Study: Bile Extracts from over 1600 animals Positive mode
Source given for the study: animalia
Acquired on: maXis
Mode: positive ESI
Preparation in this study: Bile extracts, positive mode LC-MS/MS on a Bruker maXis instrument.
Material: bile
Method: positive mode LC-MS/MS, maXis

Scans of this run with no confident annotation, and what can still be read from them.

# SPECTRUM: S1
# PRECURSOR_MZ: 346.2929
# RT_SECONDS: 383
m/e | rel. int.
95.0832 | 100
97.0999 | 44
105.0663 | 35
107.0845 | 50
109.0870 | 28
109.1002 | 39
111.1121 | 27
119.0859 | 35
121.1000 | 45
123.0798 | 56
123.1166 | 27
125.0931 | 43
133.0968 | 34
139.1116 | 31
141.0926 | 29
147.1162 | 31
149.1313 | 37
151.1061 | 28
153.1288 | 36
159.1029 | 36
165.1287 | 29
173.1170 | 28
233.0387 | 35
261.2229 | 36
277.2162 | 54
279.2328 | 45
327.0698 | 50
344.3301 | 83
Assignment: By mass alone: 123.1166 C9H15+, 97.0999 C7H13+.

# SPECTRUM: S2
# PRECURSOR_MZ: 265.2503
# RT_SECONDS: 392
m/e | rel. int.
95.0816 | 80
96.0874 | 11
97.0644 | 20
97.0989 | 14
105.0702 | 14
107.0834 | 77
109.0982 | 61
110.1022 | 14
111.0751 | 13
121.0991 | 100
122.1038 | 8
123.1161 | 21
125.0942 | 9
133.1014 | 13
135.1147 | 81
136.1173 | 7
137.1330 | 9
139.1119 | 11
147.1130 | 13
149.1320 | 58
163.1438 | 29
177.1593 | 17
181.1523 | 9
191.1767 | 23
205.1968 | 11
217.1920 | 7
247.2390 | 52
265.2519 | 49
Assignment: Ion formula probably C18H33O+. (p = 0.80).
Peak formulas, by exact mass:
265.2519: C18H33O+ precursor
247.2390: C18H31+ (loss of H2O)
217.1920: C16H25+ (loss of C2H8O)
191.1767: C14H23+ (loss of C4H10O)
149.1320: C11H17+
139.1119: C9H15O+
137.1330: C10H17+
135.1147: C10H15+
133.1014: C10H13+
125.0942: C8H13O+
123.1161: C9H15+
121.0991: C9H13+
107.0834: C8H11+
105.0702: C8H9+
97.0989: C7H13+
97.0644: C6H9O+

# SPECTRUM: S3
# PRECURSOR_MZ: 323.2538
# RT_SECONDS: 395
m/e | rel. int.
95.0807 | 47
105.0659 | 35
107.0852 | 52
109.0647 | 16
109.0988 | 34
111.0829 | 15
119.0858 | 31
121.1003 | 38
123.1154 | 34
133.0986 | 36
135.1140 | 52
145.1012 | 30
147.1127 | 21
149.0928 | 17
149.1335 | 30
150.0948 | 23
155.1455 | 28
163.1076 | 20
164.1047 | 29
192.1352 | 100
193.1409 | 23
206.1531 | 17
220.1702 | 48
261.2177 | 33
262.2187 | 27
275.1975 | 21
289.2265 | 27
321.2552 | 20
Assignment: By mass alone: 107.0852 C8H11+.

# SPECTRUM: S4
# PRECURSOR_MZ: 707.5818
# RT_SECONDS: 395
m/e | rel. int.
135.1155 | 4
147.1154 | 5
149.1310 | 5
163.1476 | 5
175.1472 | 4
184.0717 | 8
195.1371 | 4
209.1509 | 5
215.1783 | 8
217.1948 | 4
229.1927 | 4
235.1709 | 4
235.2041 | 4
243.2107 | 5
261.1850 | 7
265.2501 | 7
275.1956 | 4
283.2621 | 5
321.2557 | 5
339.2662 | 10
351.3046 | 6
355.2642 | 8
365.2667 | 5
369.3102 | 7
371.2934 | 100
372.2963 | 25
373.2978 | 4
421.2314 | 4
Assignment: Formula candidates: C43H79O7+ (96% of fragment height).

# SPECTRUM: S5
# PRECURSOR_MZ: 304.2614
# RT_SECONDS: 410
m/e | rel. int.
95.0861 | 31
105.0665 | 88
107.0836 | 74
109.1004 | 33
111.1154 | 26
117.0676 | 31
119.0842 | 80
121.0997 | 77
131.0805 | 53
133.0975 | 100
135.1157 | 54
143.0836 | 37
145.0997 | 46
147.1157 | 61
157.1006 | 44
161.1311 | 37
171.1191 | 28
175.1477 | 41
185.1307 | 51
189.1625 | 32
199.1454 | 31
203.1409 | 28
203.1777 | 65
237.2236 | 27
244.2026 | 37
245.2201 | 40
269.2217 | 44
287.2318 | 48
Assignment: Tentatively the lipid FA 20:4 amide (C20H33NO, [M+H]+). (p = 0.66).
Peak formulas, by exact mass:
287.2318: C20H31O+ (loss of NH3)
269.2217: C20H29+ (loss of H2O + NH3)
244.2026: C17H26N+ (loss of C3H8O)
203.1777: C15H23+
203.1409: C14H19O+
189.1625: C14H21+
175.1477: C13H19+
161.1311: C12H17+
157.1006: C12H13+
147.1157: C11H15+
145.0997: C11H13+
143.0836: C11H11+
135.1157: C10H15+
121.0997: C9H13+
119.0842: C9H11+
117.0676: C9H9+
111.1154: C8H15+
109.1004: C8H13+
107.0836: C8H11+
95.0861: C7H11+

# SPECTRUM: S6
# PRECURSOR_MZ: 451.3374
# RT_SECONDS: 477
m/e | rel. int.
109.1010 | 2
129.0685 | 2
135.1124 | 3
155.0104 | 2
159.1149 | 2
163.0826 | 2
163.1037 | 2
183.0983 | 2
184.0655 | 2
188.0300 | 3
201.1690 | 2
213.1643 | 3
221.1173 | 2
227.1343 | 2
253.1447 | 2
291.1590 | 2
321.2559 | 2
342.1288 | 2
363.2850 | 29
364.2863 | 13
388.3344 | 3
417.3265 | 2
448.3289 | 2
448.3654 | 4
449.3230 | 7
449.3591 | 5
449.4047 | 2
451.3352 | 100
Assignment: By mass alone: 109.1010 C8H13+.

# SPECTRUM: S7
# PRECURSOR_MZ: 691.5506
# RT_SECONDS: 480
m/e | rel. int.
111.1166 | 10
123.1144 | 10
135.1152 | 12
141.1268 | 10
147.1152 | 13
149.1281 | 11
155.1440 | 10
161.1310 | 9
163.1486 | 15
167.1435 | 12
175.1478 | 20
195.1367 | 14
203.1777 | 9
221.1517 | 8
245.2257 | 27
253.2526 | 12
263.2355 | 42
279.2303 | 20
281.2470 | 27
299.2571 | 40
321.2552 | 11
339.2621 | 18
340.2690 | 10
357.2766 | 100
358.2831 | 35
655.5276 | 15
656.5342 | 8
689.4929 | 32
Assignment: Losses from the precursor: 2 H2O to 655.5276. By mass alone: 167.1435 C11H19O+, 163.1486 C12H19+, 111.1166 C8H15+. Formula candidates: C42H75O7+ (90% of fragment height).

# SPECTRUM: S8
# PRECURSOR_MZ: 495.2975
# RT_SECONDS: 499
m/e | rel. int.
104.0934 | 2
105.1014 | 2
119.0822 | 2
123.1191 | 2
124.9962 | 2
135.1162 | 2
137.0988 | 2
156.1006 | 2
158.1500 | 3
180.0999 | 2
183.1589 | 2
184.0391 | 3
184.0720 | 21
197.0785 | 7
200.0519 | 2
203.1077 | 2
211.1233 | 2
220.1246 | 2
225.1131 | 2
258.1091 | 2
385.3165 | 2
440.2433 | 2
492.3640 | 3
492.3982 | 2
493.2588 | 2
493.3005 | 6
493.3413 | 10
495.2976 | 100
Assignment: By mass alone: 135.1162 C10H15+, 105.1014 C4H13N2O+.

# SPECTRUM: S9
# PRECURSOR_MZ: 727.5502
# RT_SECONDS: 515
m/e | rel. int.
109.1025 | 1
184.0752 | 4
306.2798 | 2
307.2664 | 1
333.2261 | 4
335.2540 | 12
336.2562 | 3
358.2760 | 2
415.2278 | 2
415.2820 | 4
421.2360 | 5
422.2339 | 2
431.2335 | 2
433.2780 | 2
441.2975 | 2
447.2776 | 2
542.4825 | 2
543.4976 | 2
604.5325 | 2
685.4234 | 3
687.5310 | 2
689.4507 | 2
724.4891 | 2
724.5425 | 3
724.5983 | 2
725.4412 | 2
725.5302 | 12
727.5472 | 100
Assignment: Not annotated.

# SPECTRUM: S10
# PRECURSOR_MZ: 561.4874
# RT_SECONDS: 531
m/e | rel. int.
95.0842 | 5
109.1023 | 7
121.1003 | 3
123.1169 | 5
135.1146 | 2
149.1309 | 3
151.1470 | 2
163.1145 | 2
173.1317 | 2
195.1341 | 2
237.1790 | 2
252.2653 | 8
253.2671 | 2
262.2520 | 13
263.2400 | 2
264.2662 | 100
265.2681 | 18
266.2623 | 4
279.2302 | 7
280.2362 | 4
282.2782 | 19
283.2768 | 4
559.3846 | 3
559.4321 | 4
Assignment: Ion formula probably C36H65O4+. The call may need more than this one scan. Much of the strong signal is not assigned to this ion.

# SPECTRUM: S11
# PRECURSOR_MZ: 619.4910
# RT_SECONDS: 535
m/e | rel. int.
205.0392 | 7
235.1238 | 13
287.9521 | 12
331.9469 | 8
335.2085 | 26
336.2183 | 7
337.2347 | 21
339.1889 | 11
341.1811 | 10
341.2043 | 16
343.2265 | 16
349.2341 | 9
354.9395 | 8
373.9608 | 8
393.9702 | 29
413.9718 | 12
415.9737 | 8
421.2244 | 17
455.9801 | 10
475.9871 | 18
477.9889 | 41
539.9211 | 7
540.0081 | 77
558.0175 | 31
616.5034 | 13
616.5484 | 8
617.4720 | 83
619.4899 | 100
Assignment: Ion formula probably C36H68NaO6+. Another ion of the same compound would help confirm this. Much of the strong signal is not assigned to this ion.

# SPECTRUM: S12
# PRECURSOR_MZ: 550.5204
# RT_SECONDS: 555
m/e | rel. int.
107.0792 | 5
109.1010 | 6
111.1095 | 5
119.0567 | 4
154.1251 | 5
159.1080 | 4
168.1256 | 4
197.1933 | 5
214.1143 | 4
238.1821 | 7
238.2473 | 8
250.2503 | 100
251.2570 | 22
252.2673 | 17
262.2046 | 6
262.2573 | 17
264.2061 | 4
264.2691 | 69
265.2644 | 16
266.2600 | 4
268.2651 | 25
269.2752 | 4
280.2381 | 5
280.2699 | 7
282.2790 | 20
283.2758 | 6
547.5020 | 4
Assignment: Probably Cer 35:2;O2, C35H67NO3, as [M+H]+. (p = 0.76).
Peak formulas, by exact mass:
282.2790: C18H36NO+
264.2691: C18H34N+
252.2673: C17H34N+
250.2503: C17H32N+
109.1010: C8H13+

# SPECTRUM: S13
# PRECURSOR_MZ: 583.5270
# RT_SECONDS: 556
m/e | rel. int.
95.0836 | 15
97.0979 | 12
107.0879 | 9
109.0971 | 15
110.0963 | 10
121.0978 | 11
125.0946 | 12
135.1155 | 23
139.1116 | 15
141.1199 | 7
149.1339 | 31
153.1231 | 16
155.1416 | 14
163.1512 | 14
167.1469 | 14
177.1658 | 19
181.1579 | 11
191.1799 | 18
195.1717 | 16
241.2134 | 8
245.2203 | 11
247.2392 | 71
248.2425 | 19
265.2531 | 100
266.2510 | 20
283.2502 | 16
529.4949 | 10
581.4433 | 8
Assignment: Ion C36H71O5+, likely [M+H]+ of C36H70O5; structure open. (p = 0.88).
Possible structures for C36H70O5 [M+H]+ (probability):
15% 12-(12-hydroxyoctadecanoyloxy)octadecanoic acid, CCCCCCC(O)CCCCCCCCCCC(=O)OC(CCCCCC)CCCCCCCCCCC(=O)O
8% 12-(7-hydroxyoctadecanoyloxy)octadecanoic acid, CCCCCCCCCCCC(O)CCCCCC(=O)OC(CCCCCC)CCCCCCCCCCC(=O)O
5% 8-hydroxyoctadecanoyl 8-hydroxyoctadecanoate, CCCCCCCCCCC(O)CCCCCCC(=O)OC(=O)CCCCCCC(O)CCCCCCCCCC
72% something else
Peak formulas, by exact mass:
529.4949: C36H65O2+ (loss of 3 H2O)
265.2531: C18H33O+
247.2392: C18H31+
241.2134: C15H29O2+
195.1717: C13H23O+
191.1799: C14H23+
181.1579: C12H21O+
155.1416: C10H19O+
139.1116: C9H15O+
135.1155: C10H15+
125.0946: C8H13O+
95.0836: C7H11+

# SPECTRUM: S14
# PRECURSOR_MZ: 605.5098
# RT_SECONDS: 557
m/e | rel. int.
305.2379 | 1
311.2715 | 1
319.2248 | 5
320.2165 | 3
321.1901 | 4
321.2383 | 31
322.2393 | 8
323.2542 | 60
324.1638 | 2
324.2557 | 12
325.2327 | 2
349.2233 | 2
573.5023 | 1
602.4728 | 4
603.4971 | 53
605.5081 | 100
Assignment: Ion C36H70NaO5+, likely [M+Na]+ of C36H70O5; structure open. Another ion of the same compound would help confirm this. (p = 0.86)

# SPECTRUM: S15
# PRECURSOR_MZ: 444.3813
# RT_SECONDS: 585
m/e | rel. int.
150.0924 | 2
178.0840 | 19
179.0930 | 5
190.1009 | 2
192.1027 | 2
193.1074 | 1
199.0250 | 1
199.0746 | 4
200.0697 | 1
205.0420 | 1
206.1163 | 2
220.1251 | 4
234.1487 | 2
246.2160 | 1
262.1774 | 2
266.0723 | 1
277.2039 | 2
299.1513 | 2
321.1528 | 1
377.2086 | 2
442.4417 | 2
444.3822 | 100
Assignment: Formula candidates: C29H50NO2+ (58% of fragment height). Top candidate: [M+H]+ of C29H49NO2. Under C29H50NO2+: fragment formulas: 262.1774 C16H24NO2+, 234.1487 C14H20NO2+, 206.1163 C12H16NO2+, 178.0840 C10H12NO2+.

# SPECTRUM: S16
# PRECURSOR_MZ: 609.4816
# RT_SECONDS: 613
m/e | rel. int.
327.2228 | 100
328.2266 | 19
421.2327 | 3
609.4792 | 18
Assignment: Formula candidates: C33H70O7P+ (90% of fragment height).

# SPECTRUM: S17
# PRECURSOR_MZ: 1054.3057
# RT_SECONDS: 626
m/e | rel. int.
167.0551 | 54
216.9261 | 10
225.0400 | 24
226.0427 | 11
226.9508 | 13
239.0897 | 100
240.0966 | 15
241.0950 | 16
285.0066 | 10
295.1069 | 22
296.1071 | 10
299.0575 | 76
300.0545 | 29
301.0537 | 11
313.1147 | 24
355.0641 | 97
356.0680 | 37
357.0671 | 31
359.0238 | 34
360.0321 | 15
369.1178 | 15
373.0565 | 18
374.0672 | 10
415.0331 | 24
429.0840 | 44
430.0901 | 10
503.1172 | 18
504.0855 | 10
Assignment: Likely siloxane background ion. (p = 0.95)

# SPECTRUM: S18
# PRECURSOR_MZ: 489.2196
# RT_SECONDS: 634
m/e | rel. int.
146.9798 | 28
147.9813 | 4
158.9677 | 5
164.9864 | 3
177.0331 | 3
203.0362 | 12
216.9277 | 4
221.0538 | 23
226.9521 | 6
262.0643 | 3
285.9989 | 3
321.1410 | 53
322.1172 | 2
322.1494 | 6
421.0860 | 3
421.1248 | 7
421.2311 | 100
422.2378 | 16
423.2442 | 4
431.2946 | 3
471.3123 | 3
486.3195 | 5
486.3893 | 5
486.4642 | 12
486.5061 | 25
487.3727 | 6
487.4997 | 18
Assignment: Formula candidates: C23H34N2NaO8+ (61% of fragment height).

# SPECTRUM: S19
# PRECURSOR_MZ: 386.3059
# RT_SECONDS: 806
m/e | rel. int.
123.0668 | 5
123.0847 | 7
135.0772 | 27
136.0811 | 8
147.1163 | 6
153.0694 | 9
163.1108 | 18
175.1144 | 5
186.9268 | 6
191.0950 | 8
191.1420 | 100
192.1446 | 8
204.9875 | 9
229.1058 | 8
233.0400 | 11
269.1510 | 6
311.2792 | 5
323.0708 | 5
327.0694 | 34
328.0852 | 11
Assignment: Tentatively 2,2'-Methylenebis(6-tert-butyl-4-ethylphenol), CCc1cc(Cc2cc(CC)cc(C(C)(C)C)c2O)c(O)c(C(C)(C)C)c1 (C25H36O2, [M+NH4]+). Class: Benzene and substituted derivatives. (p = 0.53).
Possible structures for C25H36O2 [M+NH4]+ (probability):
53% 2,2'-Methylenebis(6-tert-butyl-4-ethylphenol), CCc1cc(Cc2cc(CC)cc(C(C)(C)C)c2O)c(O)c(C(C)(C)C)c1
9% Cc1cc(C(C)(C)C)c(O)c(C)c1Cc1c(C)cc(C(C)(C)C)c(O)c1C
38% something else
Peak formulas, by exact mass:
191.1420: C13H19O+
163.1108: C11H15O+
153.0694: C12H9+
147.1163: C11H15+
